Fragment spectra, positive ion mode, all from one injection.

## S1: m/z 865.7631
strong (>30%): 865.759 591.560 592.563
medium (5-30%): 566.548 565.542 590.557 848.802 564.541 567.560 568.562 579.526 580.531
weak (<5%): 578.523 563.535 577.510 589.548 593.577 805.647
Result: The ion is C55H102NaO5+. This ion alone may not settle the call. Elutes at 661 s.

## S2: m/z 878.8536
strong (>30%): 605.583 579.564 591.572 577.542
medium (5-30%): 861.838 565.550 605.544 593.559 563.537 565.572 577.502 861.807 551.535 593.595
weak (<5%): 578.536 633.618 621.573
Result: Best ion formula, uncertain: C56H112NO5+. This scan alone may not settle the call. Elutes at 680 s.

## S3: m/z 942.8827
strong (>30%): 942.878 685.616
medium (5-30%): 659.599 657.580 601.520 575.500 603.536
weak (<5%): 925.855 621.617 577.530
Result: The ion is C61H116NO5+. Class: Glycerolipids. Elutes at 689 s.
Assigned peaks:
- 575.500 C37H67O4+
- 601.520 C39H69O4+
- 603.536 C39H71O4+
- 621.617 C41H81O3+
- 657.580 C43H77O4+
- 659.599 C43H79O4+
- 925.855 C61H113O5+ (NH3 lost)
- 942.878 C61H116NO5+ (precursor)

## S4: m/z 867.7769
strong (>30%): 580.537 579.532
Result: The ion is C55H104NaO5+. This ion alone may not settle the call. Elutes at 663 s.

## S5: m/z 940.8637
strong (>30%): 940.858
medium (5-30%): 593.584 923.845 683.597 601.517 639.568 655.562 653.545
weak (<5%): 657.585 575.506 591.569 619.598 603.531 577.521 313.251 611.537 654.550 641.581
Result: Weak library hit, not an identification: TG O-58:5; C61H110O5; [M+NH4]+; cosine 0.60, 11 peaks. Elutes at 674 s.

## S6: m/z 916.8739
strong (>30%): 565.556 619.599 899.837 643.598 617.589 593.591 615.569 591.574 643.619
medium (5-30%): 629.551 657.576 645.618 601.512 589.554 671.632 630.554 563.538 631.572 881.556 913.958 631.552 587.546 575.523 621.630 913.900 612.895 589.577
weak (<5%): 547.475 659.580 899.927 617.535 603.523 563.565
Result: Best ion formula, uncertain: C59H114NO5+. Elutes at 679 s.
Assigned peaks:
- 563.538 C37H71O3+
- 565.556 C37H73O3+
- 589.554 C39H73O3+
- 615.569 C41H75O3+
- 619.599 C41H79O3+
- 645.618 C43H81O3+
- 671.632 C45H83O3+
- 899.837 C59H111O5+ (NH3 lost)

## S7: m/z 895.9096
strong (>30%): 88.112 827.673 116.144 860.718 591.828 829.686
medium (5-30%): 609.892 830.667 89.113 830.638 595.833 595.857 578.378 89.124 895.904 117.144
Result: Fragments with one fitting formula: 116.144 C7H18N+, 88.112 C5H14N+. Elutes at 619 s.

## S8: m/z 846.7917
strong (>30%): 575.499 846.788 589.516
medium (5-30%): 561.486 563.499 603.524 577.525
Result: The ion is C54H104NO5+. This ion alone may not settle the call. Elutes at 650 s.

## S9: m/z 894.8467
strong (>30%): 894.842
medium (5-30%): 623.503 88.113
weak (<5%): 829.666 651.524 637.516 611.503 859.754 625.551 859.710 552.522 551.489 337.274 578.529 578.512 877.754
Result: The ion is C56H112NO6+. This scan alone may not settle the call. Elutes at 637 s.

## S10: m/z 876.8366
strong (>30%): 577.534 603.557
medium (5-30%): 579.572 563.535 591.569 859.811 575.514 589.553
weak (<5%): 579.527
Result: Best ion formula, uncertain: C56H110NO5+. Elutes at 668 s.
Assigned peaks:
- 579.572 C38H75O3+
- 589.553 C39H73O3+
- 591.569 C39H75O3+
- 603.557 C39H73NO3+•
- 859.811 C56H107O5+ (NH3 lost)

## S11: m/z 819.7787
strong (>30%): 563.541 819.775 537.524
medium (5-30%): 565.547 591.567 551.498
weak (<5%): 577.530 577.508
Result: Best ion formula, uncertain: C53H103O5+. This ion alone may not settle the call. Elutes at 660 s.
Assigned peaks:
- 537.524 C35H69O3+
- 563.541 C37H71O3+
- 819.775 C53H103O5+ (precursor)

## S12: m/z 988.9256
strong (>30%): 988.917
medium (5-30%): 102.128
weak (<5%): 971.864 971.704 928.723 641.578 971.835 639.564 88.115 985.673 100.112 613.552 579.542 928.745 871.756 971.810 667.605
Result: Fragments with one fitting formula: 102.128 C6H16N+, 100.112 C6H14N+. Elutes at 654 s.

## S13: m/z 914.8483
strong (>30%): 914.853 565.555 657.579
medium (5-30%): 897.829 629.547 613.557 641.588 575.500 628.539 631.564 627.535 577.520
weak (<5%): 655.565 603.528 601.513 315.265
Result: Ion C59H112NO5+, likely [M+NH4]+ of C59H108O5; structure open. Class: Glycerolipids. Elutes at 670 s.
Assigned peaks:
- 565.555 C37H73O3+
- 575.500 C37H67O4+
- 577.520 C37H69O4+
- 613.557 C41H73O3+
- 628.539 C41H72O4+•
- 629.547 C41H73O4+
- 631.564 C41H75O4+
- 641.588 C43H77O3+
- 657.579 C43H77O4+
- 897.829 C59H109O5+ (NH3 lost)
- 914.853 C59H112NO5+ (precursor)

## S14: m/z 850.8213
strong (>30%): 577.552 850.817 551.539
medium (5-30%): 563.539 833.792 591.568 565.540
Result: Ion C54H108NO5+, likely [M+NH4]+ of C54H104O5; structure open. This scan alone may not settle the call. Elutes at 665 s.
Assigned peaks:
- 551.539 C36H71O3+
- 563.539 C37H71O3+
- 577.552 C38H73O3+
- 591.568 C39H75O3+
- 833.792 C54H105O5+ (NH3 lost)
- 850.817 C54H108NO5+ (precursor)

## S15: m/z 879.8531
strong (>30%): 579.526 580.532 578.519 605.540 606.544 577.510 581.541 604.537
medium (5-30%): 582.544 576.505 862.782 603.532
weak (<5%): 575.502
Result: Best ion formula, uncertain: C56H112NO5+. The selected precursor is its M+1 isotope peak. Elutes at 640 s.

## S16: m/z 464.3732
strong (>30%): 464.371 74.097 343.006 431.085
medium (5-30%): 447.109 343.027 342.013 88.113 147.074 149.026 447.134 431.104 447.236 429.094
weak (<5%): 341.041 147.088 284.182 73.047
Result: Best ion formula, uncertain: C28H50NO4+. This scan alone may not settle the call. Elutes at 677 s.

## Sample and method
Source: Homo sapiens
Material: plasma
Study: Metabolomics Workbench ST000708 - GNPS - Metabolic effects of weight reduction of very low energy diet vs dietary counseling
Repository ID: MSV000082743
